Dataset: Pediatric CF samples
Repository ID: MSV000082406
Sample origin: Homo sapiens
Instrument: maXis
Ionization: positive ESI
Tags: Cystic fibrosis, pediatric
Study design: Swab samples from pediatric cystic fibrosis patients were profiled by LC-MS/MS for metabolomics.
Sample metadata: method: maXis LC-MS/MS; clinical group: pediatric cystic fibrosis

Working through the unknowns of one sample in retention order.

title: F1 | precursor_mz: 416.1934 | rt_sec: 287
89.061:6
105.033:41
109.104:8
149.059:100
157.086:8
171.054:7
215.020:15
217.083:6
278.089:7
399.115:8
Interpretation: Best ion formula, uncertain: C23H27N3NaO3+.
Peak assignments: 105.033 C7H5O+; 149.059 C9H9O2+; 157.086 C8H13O3+; 217.083 C11H14NaO3+; 278.089 C14H13N3NaO2+

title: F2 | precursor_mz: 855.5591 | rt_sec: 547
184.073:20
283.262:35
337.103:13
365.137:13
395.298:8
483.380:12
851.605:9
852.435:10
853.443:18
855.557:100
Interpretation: Unassigned.

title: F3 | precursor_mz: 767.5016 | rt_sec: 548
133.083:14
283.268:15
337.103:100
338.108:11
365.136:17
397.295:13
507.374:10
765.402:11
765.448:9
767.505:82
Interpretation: No confident match or formula.

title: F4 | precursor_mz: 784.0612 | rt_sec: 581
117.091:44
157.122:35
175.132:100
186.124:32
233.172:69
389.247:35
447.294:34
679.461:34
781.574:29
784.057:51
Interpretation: Low-mass fragments fit 157.122 C9H17O2+, 117.091 C6H13O2+.

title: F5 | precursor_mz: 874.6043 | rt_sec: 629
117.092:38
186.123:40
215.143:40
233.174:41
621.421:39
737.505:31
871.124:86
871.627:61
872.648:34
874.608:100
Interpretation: Unknown.

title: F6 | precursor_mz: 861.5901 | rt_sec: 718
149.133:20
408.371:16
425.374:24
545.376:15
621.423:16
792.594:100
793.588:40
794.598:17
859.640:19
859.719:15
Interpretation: Low-mass fragments fit 149.133 C11H17+.

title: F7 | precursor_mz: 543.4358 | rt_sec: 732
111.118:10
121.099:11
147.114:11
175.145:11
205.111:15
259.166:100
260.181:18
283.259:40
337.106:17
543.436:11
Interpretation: No confident match or formula.

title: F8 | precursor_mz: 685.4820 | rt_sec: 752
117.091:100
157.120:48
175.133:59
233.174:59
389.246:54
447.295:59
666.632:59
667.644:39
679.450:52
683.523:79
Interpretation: Low-mass fragments fit 117.091 C6H13O2+.

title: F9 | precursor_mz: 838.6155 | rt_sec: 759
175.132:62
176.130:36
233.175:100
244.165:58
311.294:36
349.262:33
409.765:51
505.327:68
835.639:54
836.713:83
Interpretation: Unknown.
